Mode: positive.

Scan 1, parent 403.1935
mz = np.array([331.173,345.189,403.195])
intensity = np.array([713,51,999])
assignment = ["C14H28NaO7+","C15H30NaO7+","precursor"]
ID: Likely formula C17H32O9 ([M+Na]+, ion C17H32NaO9+). Class: Carboxylic acids and derivatives. RT = 15.4 min.
Structure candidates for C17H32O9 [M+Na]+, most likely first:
  C=CCOCCOCCOCCOCCOCCOCCOCC(=O)O, p=21%
  C=COCCOCCOCCOCCOCCOCCOCCC(=O)O, p=13%
  C=CC(=O)OCCOCCOCCOCCOCCOCCOCCO, p=4%
  none of these, p=62%

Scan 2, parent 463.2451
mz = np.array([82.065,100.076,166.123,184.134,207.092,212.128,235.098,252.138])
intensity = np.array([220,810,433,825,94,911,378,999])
assignment = ["C5H8N+","C5H10NO+","C10H16NO+","C10H18NO2+","C14H11N2+","C11H18NO3+","C14H11N4+","C17H18NO+"]
ID: The ion is C25H31N6O3+. A better scan would help confirm this. RT = 15.4 min

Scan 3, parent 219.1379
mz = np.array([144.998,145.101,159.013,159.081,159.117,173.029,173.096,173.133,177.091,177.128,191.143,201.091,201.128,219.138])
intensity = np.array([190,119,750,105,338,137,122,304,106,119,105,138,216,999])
assignment = ["","C11H13+","","C11H11O+","C12H15+","","C12H13O+","C13H17+","C11H13O2+","C12H17O+","C13H19O+","","C14H17O+","precursor"]
ID: The ion is C14H19O2+. RT = 15.4 min

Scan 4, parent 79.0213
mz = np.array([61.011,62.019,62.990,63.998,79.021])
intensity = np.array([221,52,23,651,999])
assignment = ["C2H5S+","","","","precursor"]
ID: C2H6OS, seen as [M+H]+; assigned to Dimethyl sulfoxide, C[S+](C)[O-]. RT = 15.4 min.
Structure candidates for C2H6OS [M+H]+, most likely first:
  Dimethyl sulfoxide, C[S+](C)[O-], p=90%
  none of these, p=10%

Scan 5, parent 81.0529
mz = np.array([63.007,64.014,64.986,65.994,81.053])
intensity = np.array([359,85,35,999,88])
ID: Tentative composition C5H6N+. The selected precursor is its M+1 isotope peak. RT = 15.4 min

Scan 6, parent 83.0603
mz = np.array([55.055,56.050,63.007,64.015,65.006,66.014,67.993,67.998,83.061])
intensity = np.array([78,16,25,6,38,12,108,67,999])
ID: Likely formula C4H6N2 ([M+H]+, ion C4H7N2+). RT = 15.4 min

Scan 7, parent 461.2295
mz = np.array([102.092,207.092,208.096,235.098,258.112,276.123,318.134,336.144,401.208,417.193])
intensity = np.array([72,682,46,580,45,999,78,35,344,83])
assignment = ["C5H12NO+","C14H11N2+","","C14H11N4+","C15H16NO3+","","","","C23H25N6O+","C24H25N4O3+"]
ID: Likely formula C25H28N6O3 ([M+H]+, ion C25H29N6O3+). RT = 15.4 min

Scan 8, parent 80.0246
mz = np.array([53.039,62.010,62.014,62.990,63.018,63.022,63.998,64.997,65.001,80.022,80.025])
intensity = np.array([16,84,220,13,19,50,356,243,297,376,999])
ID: The ion is C2H7OS+. The selected precursor is its M+1 isotope peak. RT = 15.5 min

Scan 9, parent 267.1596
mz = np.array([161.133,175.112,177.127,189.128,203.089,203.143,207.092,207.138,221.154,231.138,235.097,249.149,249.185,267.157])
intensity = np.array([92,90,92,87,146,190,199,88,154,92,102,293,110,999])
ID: Losses from the precursor: H2O to 249.149, 2 H2O to 231.138, CH2O2 to 221.154, CH2O2 + H2O to 203.143. Low-mass fragments fit 161.133 C12H17+. RT = 15.5 min

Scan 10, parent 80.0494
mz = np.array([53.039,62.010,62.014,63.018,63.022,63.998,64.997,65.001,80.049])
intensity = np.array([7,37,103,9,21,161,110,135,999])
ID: Tentative composition C5H6N+. RT = 15.5 min

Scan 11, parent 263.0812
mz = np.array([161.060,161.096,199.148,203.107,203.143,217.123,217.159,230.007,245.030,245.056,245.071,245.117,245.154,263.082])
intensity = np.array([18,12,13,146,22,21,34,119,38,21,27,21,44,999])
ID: Losses from the precursor: H2O to 245.071. RT = 15.5 min

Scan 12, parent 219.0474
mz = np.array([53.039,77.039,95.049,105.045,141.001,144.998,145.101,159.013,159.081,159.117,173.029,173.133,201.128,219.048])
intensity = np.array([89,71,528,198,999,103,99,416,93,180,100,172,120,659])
assignment = ["C4H5+","C6H5+ phenyl","C6H7O+","","C6H5O2S+","","","","C11H11O+","","","","","precursor"]
ID: [M+H]+ of C12H10O2S, probably Diphenylsulfone, O=S(=O)(c1ccccc1)c1ccccc1. RT = 15.5 min.
Structure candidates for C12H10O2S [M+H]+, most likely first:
  Diphenylsulfone, O=S(=O)(c1ccccc1)c1ccccc1, p=78%
  none of these, p=22%

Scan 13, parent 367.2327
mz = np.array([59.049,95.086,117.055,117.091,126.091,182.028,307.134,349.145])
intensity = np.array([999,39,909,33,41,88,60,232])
assignment = ["C3H7O+","","C5H9O3+","","","","",""]
ID: Tentative composition C17H35O8+. RT = 15.6 min

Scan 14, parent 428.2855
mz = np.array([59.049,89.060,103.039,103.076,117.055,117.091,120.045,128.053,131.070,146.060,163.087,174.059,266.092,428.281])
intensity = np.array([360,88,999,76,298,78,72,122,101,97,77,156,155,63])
assignment = ["C3H7O+","C4H9O2+","C4H7O3+","C5H11O2+","C5H9O3+","C6H13O2+","","","C6H11O3+","","","","","precursor"]
ID: Likely formula C19H38O9 ([M+NH4]+, ion C19H42NO9+). Class: Carboxylic acids and derivatives. A better scan would help confirm this. RT = 15.6 min.
Structure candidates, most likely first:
  COCCOCCOCCOCCOCCOCCOCC(=O)OC(C)(C)C as [M+NH4]+, p=27%
  COCCOCCOCCOCCOCCOCCOCCOCCOCCN as [M+H]+, p=3%
  CCCCOCCOCCOCCOCCOCCOCCOCC(=O)OC as [M+NH4]+, p=3%
  none of these, p=67%

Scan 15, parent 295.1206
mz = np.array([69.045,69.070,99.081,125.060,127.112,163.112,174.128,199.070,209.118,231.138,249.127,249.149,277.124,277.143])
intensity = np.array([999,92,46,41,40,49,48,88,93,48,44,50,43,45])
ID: Formula candidates: C15H20ClN2O2+ (74% of fragment height). Low-mass fragments fit 69.070 C5H9+, 69.045 C3H5N2+. RT = 15.6 min

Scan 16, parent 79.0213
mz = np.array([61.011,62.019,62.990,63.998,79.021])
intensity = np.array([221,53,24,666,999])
assignment = ["C2H5S+","","","","precursor"]
ID: C2H6OS, seen as [M+H]+; assigned to Dimethyl sulfoxide, C[S+](C)[O-]. RT = 15.6 min.
Structure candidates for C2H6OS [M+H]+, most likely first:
  Dimethyl sulfoxide, C[S+](C)[O-], p=90%
  none of these, p=10%

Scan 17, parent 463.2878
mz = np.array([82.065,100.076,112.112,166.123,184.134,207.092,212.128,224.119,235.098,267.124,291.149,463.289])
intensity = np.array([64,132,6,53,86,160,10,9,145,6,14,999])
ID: Tentative composition C21H44NaO9+. This ion alone may not settle the call. RT = 15.6 min

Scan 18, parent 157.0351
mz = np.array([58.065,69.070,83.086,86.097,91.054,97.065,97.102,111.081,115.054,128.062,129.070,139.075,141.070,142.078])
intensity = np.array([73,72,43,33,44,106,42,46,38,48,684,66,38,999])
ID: Tentative composition C4H13O2S2+. This ion alone may not settle the call. RT = 15.6 min

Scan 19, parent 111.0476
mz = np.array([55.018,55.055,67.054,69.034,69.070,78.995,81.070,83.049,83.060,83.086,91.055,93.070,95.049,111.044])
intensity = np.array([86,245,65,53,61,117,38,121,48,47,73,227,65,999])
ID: No annotation. RT = 15.6 min

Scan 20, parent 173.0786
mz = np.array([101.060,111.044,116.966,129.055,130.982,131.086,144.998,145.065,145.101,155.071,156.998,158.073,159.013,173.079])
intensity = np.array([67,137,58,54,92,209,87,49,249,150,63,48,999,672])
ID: Tentative composition C6H14NaO4+. This ion alone may not settle the call. RT = 15.6 min

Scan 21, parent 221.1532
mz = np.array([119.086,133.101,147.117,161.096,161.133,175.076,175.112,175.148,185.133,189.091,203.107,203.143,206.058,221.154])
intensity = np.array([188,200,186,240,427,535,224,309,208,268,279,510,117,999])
assignment = ["C9H11+","C10H13+","C11H15+","C11H13O+","C12H17+","","C12H15O+","C13H19+","C14H17+","","","C14H19O+","","precursor"]
ID: The ion is C14H21O2+. RT = 15.7 min

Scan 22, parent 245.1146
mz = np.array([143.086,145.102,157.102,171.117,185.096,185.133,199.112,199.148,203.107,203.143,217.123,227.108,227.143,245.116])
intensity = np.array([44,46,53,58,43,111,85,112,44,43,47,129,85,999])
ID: The ion is C13H18NaO3+. This ion alone may not settle the call. RT = 15.7 min

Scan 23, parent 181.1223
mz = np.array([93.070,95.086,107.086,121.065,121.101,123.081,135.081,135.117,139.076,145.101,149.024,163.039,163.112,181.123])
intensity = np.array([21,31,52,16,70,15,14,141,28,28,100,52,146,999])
assignment = ["C7H9+","C7H11+","C8H11+","C8H9O+","C9H13+","C8H11O+","C9H11O+","C10H15+","C8H11O2+","C11H13+","","","C11H15O+","precursor"]
ID: [M+H]+ of C11H16O2, probably Dihydroactinidiolide, CC1(C)CCCC2(C)OC(=O)C=C12. RT = 15.8 min.
Structure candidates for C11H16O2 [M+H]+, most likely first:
  Dihydroactinidiolide, CC1(C)CCCC2(C)OC(=O)C=C12, p=81%
  none of these, p=19%

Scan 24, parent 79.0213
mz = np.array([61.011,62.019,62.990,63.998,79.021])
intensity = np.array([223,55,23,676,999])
assignment = ["C2H5S+","","","","precursor"]
ID: C2H6OS, seen as [M+H]+; assigned to Dimethyl sulfoxide, C[S+](C)[O-]. RT = 15.8 min.
Structure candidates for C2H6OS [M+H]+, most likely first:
  Dimethyl sulfoxide, C[S+](C)[O-], p=90%
  none of these, p=10%

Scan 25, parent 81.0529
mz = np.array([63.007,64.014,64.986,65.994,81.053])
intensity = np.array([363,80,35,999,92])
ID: Tentative composition C5H6N+. The selected precursor is its M+1 isotope peak. RT = 15.8 min

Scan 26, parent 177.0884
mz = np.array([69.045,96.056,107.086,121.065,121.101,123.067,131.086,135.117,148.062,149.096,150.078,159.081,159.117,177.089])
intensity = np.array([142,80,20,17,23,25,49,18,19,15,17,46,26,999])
assignment = ["C3H5N2+","C4H6N3+","","","","C5H7N4+","","","C6H6N5+","","C6H8N5+","","","precursor"]
ID: Tentative composition C7H9N6+. The call may need more than this one scan. RT = 15.8 min

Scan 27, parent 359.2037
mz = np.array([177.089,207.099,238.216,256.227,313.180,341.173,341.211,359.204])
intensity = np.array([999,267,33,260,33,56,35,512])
assignment = ["C7H9N6+","","","","","","","precursor"]
ID: The ion is C14H27N6O5+. Class: Organonitrogen compounds. A better scan would help confirm this. RT = 15.8 min.
Structure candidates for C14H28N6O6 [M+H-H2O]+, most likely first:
  COCN(CO)c1nc(N(COC)COC)nc(N(COC)COC)n1, p=30%
  none of these, p=70%

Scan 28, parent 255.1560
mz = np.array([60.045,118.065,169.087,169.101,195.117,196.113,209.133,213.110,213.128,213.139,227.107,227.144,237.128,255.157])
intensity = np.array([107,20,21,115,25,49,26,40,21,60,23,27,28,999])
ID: Losses from the precursor: C3H6 to 213.110. Low-mass fragments fit 60.045 C2H6NO+. RT = 15.8 min

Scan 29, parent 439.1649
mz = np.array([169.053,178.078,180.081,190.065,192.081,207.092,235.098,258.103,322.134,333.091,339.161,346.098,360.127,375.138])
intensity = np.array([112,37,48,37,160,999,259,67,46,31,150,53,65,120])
assignment = ["C8H10ClN2+","","C13H10N+","","C14H10N+","C14H11N2+","C14H11N4+","C17H12N3+","","","C22H19N4+","","",""]
ID: Tentatively CC(O)CCc1nc(Cl)c(CO)n1Cc1ccc(-c2ccccc2-c2nn[nH]n2)cc1 or a related isomer (C22H23ClN6O2, [M+H]+). RT = 15.9 min.
Structure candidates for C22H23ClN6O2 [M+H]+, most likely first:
  CC(O)CCc1nc(Cl)c(CO)n1Cc1ccc(-c2ccccc2-c2nn[nH]n2)cc1, p=23%
  CCCC(O)c1nc(Cl)c(CO)n1Cc1ccc(-c2ccccc2-c2nn[nH]n2)cc1, p=6%
  none of these, p=71%

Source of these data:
Instrument: Q Exactive HF
Sample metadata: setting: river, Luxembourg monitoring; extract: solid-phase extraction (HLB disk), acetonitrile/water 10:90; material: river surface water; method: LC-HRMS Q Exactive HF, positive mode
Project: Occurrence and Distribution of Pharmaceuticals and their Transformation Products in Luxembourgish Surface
